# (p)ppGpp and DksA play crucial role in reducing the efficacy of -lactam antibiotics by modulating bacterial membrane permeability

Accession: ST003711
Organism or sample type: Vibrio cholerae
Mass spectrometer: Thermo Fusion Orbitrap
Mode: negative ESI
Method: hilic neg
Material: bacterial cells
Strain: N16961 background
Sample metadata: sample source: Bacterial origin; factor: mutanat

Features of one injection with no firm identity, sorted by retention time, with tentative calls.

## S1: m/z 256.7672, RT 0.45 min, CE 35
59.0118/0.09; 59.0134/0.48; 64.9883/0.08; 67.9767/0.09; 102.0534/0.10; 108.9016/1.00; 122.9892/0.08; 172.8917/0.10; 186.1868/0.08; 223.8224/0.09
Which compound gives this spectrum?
Likely inorganic or metal-containing ion. A better scan would help confirm this. Estimated probability 0.78. The spectrum may be mixed.

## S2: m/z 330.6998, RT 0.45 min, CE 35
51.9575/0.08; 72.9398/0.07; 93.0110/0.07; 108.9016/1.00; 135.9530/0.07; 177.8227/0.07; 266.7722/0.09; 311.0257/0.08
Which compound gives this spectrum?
Likely inorganic or metal-containing ion. Estimated probability 0.65.

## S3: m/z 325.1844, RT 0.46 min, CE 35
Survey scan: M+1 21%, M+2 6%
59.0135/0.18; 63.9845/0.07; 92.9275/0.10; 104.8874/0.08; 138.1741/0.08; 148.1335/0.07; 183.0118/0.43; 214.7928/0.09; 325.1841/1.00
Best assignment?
Ion formula probably C18H29O3S-. Estimated probability 0.58.
Chance of each structure for C18H30O3S [M-H]-: 2-dodecylbenzenesulfonic acid, CCCCCCCCCCCCc1ccccc1S(=O)(=O)O, p=0.27; Dodecylbenzenesulfonic acid, CCCCCCCCCCCCc1ccc(S(=O)(=O)O)cc1, p=0.04; 4-dodecan-3-ylbenzenesulfonic acid, CCCCCCCCCC(CC)c1ccc(S(=O)(=O)O)cc1, p=0.03; something else, p=0.66
Fragment ions: 325.1841 precursor; 183.0118 C8H7O3S- (loss of C10H22); 59.0135 C2H3O2-

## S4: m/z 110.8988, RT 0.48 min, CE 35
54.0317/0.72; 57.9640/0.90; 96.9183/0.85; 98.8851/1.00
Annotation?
Likely inorganic or metal-containing ion. Estimated probability 0.65.

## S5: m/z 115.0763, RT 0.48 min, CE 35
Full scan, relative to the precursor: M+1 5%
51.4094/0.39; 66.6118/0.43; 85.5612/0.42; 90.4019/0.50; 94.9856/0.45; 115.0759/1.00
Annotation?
Ion formula probably C6H11O2-. A better scan would help confirm this. Some main peaks are unassigned, so the spectrum may be mixed.

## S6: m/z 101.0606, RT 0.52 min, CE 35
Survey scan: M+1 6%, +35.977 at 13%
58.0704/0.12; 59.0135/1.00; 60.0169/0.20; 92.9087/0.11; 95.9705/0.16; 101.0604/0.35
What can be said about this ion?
Ion formula probably C5H9O2-. Estimated probability 0.68.
Chance of each structure for C5H10O2 [M-H]-: isovalerate, CC(C)CC(=O)O, p=0.09; Propyl acetate, CCCOC(C)=O, p=0.03; something else, p=0.88
Fragment ions: 101.0604 precursor; 59.0135 C2H3O2- (loss of C3H6)

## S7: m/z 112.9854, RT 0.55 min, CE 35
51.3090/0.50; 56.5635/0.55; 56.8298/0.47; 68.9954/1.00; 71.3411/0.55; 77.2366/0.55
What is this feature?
Ion formula probably C2F3O2-. A better scan would help confirm this. Some main peaks are unassigned, so the spectrum may be mixed. The spectrum may be mixed.

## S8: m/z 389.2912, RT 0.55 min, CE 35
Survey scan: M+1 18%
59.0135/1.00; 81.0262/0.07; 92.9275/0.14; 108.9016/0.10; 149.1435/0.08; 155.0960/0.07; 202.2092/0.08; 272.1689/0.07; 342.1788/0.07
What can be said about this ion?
Ion formula probably C21H41O6-. A better scan would help confirm this. Estimated probability 0.86.
Fragment ions: 59.0135 C2H3O2-

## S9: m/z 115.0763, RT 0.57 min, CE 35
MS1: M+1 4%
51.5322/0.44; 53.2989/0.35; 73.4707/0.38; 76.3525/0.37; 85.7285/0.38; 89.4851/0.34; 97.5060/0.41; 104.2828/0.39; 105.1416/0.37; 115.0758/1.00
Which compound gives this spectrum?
Ion formula probably C6H11O2-. A better scan would help confirm this. Some main peaks are unassigned, so the spectrum may be mixed.

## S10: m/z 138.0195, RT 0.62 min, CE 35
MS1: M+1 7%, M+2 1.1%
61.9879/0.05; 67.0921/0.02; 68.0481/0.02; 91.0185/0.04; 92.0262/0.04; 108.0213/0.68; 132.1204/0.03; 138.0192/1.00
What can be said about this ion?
Likely formula C6H5NO3 ([M-H]-, ion C6H4NO3-).

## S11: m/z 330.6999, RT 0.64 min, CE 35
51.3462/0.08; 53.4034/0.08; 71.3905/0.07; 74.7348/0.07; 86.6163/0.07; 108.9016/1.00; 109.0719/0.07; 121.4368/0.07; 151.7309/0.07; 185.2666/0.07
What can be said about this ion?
Likely inorganic or metal-containing ion. A better scan would help confirm this. Estimated probability 0.78.

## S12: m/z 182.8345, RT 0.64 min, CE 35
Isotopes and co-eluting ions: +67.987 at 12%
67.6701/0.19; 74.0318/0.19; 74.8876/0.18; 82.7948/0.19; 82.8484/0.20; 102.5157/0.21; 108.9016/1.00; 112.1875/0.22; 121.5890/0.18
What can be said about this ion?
Likely inorganic or metal-containing ion. A better scan would help confirm this. Estimated probability 0.78.

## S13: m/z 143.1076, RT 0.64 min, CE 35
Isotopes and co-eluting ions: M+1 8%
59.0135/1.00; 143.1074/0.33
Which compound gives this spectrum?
Likely formula C8H16O2 ([M-H]-, ion C8H15O2-). A better scan would help confirm this. Estimated probability 0.74.
Chance of each structure for C8H16O2 [M-H]-: Hexyl acetate, CCCCCCOC(C)=O, p=0.22; something else, p=0.78
Fragment ions: 143.1074 precursor; 59.0135 C2H3O2- (loss of C6H12)

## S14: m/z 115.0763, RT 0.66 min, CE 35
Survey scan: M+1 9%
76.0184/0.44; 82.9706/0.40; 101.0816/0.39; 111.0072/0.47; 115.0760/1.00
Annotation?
Ion formula probably C6H11O2-. Some main peaks are unassigned, so the spectrum may be mixed.

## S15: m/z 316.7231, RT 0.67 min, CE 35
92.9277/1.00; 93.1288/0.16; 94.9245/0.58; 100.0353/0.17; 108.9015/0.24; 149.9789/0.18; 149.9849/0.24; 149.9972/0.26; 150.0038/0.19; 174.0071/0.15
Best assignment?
Likely inorganic or metal-containing ion. A better scan would help confirm this. Estimated probability 0.78.
